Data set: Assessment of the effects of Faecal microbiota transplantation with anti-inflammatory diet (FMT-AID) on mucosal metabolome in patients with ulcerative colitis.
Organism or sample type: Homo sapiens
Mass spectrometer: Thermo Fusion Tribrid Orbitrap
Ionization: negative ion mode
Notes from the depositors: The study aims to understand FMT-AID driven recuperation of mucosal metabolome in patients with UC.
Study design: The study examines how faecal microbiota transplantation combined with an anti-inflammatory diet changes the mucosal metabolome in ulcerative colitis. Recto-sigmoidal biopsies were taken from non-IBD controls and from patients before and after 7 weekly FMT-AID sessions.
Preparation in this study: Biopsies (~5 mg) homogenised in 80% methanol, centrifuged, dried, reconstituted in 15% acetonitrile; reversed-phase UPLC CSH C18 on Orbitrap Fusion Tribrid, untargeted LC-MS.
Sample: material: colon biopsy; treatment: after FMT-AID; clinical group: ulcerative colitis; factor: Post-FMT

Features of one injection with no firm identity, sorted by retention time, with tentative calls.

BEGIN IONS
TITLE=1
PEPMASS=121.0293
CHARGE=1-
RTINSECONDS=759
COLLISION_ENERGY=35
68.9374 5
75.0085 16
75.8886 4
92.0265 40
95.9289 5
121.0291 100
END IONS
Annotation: Tentative composition C7H5O2-.
Peaks: 92.0265 = C6H4O-•; 121.0291 = C7H5O2- (precursor)
Structure candidates for C7H6O2 [M-H]-, most likely first: 36% 4-hydroxybenzaldehyde, O=Cc1ccc(O)cc1; 64% not listed

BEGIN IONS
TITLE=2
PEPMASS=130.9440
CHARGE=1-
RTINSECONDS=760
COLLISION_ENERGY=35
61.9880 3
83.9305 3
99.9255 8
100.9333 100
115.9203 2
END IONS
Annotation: Reads as inorganic or metal-containing ion.

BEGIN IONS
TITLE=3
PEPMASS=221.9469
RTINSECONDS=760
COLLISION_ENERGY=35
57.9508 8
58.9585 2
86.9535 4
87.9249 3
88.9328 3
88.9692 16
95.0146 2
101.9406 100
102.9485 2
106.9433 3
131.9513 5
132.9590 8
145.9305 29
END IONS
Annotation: Reads as inorganic or metal-containing ion.

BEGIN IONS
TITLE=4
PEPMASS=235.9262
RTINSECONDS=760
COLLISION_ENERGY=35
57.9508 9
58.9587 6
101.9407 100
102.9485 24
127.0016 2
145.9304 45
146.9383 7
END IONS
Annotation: Reads as inorganic or metal-containing ion.

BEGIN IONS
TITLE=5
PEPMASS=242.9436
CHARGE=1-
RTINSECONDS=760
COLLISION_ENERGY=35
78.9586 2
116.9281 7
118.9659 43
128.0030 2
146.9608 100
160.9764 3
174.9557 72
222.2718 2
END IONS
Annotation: Reads as inorganic or metal-containing ion. A better scan would help confirm this.

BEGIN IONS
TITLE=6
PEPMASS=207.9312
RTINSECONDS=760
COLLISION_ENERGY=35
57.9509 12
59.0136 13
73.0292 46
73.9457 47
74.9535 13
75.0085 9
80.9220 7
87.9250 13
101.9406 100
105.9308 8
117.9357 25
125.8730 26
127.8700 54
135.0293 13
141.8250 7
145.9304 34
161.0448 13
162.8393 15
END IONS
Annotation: Reads as inorganic or metal-containing ion.

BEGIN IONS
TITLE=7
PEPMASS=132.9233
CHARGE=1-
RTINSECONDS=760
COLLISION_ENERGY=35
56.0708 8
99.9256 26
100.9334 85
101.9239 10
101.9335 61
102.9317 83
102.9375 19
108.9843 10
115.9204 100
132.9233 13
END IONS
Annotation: Reads as inorganic or metal-containing ion.

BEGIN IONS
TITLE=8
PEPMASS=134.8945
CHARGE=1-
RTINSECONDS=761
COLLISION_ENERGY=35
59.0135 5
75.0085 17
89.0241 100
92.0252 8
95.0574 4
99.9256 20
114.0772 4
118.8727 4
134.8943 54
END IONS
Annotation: Reads as inorganic or metal-containing ion. A better scan would help confirm this. The spectrum may be mixed.

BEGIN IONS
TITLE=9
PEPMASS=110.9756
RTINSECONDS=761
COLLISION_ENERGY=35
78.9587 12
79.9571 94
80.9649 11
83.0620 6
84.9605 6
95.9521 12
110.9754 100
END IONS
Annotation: [M-H]- of CH4O4S, probably Methyl bisulfate, COS(=O)(=O)O. Likely class: Organic sulfuric acids and derivatives. The spectrum may be mixed.
Peaks: 80.9649 = HO3S- (CH2O lost); 110.9754 = CH3O4S- (precursor)
Structure candidates for CH4O4S [M-H]-, most likely first: 81% Methyl bisulfate, COS(=O)(=O)O; 19% not listed

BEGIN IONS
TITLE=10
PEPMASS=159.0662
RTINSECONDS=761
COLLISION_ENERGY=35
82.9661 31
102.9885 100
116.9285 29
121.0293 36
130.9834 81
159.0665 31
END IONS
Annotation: The ion is C7H11O4-. A better scan would help confirm this. Some main peaks are unassigned, so the spectrum may be mixed.

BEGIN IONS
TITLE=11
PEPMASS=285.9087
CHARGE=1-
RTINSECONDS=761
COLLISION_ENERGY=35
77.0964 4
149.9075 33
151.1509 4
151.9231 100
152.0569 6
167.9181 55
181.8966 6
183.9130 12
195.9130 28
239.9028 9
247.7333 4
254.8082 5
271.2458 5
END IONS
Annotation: Reads as inorganic or metal-containing ion.

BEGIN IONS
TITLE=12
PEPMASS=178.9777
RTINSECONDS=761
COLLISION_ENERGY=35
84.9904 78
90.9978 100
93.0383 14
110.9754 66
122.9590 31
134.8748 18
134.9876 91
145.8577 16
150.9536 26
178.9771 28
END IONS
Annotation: Reads as inorganic or metal-containing ion.

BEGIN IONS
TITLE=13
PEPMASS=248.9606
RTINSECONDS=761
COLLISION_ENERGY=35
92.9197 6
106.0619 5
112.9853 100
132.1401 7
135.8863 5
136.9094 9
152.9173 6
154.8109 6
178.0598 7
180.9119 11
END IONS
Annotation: Reads as inorganic or metal-containing ion. A better scan would help confirm this.

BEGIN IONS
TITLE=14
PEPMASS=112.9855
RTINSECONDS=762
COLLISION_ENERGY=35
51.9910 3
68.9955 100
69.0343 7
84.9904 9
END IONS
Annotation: [M-H]- of C2HF3O2, probably Trifluoroacetic acid, O=C(O)C(F)(F)F. Likely class: Carboxylic acids and derivatives.
Peaks: 68.9955 = CF3- (CO2 lost); 84.9904 = CF3O- (CO lost)
Structure candidates for C2HF3O2 [M-H]-, most likely first: 81% Trifluoroacetic acid, O=C(O)C(F)(F)F; 19% not listed

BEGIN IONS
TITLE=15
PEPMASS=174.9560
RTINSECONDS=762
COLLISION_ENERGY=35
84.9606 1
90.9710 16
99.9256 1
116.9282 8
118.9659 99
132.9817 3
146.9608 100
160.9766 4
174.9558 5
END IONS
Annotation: Probably not a sample metabolite as such: calcium adduct ion, CaC3H3O6-.
